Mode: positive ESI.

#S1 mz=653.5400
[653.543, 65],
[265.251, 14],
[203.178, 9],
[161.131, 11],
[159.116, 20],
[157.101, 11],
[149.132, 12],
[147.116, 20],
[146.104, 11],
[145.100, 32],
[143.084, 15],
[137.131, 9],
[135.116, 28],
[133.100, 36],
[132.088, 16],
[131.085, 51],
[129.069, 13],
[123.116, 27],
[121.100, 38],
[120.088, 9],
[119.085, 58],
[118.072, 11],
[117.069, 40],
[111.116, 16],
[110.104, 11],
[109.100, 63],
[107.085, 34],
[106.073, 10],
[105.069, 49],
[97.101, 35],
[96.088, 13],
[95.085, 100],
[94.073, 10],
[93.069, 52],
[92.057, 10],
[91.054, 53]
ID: Candidate ion formulas, none certain: C38H73N2O6+, score 0.34. Small ions: 161.131 C12H17+, 159.116 C12H15+, 157.101 C12H13+, 149.132 C11H17+, 147.116 C11H15+, 145.100 C11H13+, 143.084 C11H11+, 137.131 C10H17+, 135.116 C10H15+, 133.100 C10H13+, 131.085 C10H11+, 129.069 C10H9+, 123.116 C9H15+, 121.100 C9H13+, 119.085 C9H11+, 117.069 C9H9+, 111.116 C8H15+, 109.100 C8H13+, 107.085 C8H11+, 105.069 C8H9+, 97.101 C7H13+, 95.085 C7H11+, 93.069 C7H9+, 91.054 C7H7+. It comes off at 25.7 min.

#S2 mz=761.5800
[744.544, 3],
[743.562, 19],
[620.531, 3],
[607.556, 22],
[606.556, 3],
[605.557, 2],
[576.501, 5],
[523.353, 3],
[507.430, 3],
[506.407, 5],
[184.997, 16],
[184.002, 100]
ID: Best ion formula, uncertain: C42H83NO8P+. What was isolated is the M+1 isotope of that ion. It comes off at 30.4 min.

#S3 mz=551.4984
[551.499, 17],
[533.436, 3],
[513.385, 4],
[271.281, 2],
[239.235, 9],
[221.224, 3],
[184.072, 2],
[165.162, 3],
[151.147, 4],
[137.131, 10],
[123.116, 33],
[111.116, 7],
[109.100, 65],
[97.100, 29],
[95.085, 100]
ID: The ion is C35H67O4+. Likely class: Glycerolipids. It comes off at 25.4 min.
Assigned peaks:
  95.085: C7H11+
  97.100: C7H13+
  109.100: C8H13+
  111.116: C8H15+
  123.116: C9H15+
  137.131: C10H17+
  239.235: C16H31O+
  551.499: C35H67O4+ (precursor)

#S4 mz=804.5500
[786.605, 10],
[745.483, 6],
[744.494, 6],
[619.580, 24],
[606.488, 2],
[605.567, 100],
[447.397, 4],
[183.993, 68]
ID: A weak lead: PC 38:7, C46H78NO8P, [M+H]+. A better scan would help confirm this. It comes off at 34.3 min.

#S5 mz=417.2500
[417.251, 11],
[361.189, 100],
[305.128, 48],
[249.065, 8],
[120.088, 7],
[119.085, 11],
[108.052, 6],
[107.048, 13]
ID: Precursor loses C4H8 to 361.189. Small ions: 119.085 C9H11+, 107.048 C7H7O+. It comes off at 27.8 min.

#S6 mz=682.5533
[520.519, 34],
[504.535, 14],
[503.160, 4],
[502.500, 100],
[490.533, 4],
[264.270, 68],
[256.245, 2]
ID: Likely inorganic or metal-containing ion. It comes off at 38.4 min.

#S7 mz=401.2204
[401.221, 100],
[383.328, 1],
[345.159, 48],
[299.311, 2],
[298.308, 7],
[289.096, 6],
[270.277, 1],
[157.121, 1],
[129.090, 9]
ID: Candidate ion formulas, none certain: C14H33N4O9+, score 0.17. Precursor loses C4H8 to 345.159. Small ions: 129.090 C7H13O2+. It comes off at 29.7 min.

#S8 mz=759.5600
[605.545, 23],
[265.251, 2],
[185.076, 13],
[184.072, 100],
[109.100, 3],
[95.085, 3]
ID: Candidate ion formulas, none certain: C41H80N2O8P+, score 0.39. It comes off at 29.8 min.

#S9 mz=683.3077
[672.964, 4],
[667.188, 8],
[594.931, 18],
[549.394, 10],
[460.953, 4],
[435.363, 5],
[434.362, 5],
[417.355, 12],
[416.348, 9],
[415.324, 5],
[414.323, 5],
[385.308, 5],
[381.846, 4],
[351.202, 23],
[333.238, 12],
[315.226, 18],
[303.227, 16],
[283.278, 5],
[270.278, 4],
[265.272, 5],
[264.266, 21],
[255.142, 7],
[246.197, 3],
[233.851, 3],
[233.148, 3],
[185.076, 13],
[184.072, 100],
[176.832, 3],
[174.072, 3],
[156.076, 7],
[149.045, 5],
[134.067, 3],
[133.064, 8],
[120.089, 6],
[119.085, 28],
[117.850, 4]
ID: Small ions: 156.076 C6H10N3O2+, 149.045 C6H5N4O+, 119.085 C9H11+. It comes off at 27.0 min.

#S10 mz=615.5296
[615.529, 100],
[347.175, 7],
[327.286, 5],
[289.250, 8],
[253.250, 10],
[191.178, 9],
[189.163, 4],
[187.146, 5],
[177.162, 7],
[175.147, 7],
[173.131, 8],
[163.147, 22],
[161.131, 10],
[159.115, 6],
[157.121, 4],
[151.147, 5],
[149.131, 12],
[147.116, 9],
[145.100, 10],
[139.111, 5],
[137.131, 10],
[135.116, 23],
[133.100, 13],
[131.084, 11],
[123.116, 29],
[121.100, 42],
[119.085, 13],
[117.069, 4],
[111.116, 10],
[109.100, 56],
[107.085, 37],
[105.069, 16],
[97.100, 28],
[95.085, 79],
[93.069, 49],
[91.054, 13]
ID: Best ion formula, uncertain: C40H71O4+. It comes off at 25.8 min.
Assigned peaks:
  91.054: C7H7+
  93.069: C7H9+
  95.085: C7H11+
  97.100: C7H13+
  105.069: C8H9+
  107.085: C8H11+
  109.100: C8H13+
  111.116: C8H15+
  117.069: C9H9+
  119.085: C9H11+
  121.100: C9H13+
  123.116: C9H15+
  131.084: C10H11+
  133.100: C10H13+
  135.116: C10H15+
  137.131: C10H17+
  139.111: C9H15O+
  145.100: C11H13+
  147.116: C11H15+
  149.131: C11H17+
  151.147: C11H19+
  157.121: C9H17O2+
  159.115: C12H15+
  161.131: C12H17+
  163.147: C12H19+
  173.131: C13H17+
  175.147: C13H19+
  177.162: C13H21+
  187.146: C14H19+
  189.163: C14H21+
  191.178: C14H23+
  253.250: C17H33O+
  289.250: C20H33O+
  327.286: C20H39O3+
  615.529: C40H71O4+ (precursor)

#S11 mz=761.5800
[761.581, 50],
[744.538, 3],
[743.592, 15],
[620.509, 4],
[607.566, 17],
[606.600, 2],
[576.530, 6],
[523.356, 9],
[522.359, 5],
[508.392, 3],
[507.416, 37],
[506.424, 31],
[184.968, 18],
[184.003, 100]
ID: Best ion formula, uncertain: C42H83NO8P+. What was isolated is the M+1 isotope of that ion. It comes off at 31.9 min.

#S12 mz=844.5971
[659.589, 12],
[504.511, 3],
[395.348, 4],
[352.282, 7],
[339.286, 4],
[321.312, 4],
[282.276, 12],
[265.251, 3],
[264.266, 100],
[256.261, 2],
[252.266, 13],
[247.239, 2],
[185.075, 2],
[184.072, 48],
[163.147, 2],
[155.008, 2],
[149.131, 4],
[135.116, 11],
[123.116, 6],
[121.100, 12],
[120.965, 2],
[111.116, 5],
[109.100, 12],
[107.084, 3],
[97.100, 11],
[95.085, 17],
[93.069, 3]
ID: Small ions: 135.116 C10H15+, 123.116 C9H15+, 121.100 C9H13+, 111.116 C8H15+, 109.100 C8H13+, 97.100 C7H13+, 95.085 C7H11+. It comes off at 33.1 min.

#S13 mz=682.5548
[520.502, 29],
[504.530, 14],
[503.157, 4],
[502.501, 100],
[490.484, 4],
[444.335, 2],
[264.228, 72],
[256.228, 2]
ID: Likely inorganic or metal-containing ion. It comes off at 39.6 min.

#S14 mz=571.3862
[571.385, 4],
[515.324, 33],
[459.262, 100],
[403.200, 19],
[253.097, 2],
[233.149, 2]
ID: Candidate ion formulas, none certain: C35H56O4P+, score 0.38. Precursor loses C4H8 to 515.324. It comes off at 31.0 min.

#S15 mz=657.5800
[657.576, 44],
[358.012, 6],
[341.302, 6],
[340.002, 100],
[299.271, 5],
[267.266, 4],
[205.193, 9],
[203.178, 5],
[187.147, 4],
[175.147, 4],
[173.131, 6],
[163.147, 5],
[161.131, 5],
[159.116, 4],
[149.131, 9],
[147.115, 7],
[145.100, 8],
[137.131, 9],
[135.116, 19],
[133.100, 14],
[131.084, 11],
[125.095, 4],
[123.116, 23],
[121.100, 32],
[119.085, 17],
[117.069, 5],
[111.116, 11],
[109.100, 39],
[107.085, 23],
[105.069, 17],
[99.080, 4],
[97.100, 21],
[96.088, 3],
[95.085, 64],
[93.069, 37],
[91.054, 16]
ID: The ion is C43H77O4+. Likely class: Glycerolipids. It comes off at 30.4 min.
Assigned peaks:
  91.054: C7H7+
  93.069: C7H9+
  95.085: C7H11+
  97.100: C7H13+
  99.080: C6H11O+
  105.069: C8H9+
  107.085: C8H11+
  109.100: C8H13+
  111.116: C8H15+
  117.069: C9H9+
  119.085: C9H11+
  121.100: C9H13+
  123.116: C9H15+
  125.095: C8H13O+
  131.084: C10H11+
  133.100: C10H13+
  135.116: C10H15+
  137.131: C10H17+
  145.100: C11H13+
  147.115: C11H15+
  149.131: C11H17+
  159.116: C12H15+
  161.131: C12H17+
  163.147: C12H19+
  173.131: C13H17+
  187.147: C14H19+
  203.178: C15H23+
  205.193: C15H25+
  267.266: C18H35O+
  299.271: C22H35+
  341.302: C21H41O3+
  657.576: C43H77O4+ (precursor)

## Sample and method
Source: Homo sapiens
Acquired on: LTQ Orbitrap Velos
Preparation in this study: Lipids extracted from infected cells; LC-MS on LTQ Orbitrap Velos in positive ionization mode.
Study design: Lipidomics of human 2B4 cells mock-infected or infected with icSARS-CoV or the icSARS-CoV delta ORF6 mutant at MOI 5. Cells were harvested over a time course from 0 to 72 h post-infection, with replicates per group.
Run details: method: lipidomics, positive ionization, LTQ Orbitrap Velos; strain: 2B4; material: cells; dose: MOI 5; treatment: icSARS-CoV infection; time: 60 h post-infection
Data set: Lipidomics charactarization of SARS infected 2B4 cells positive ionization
Tags: proteomics
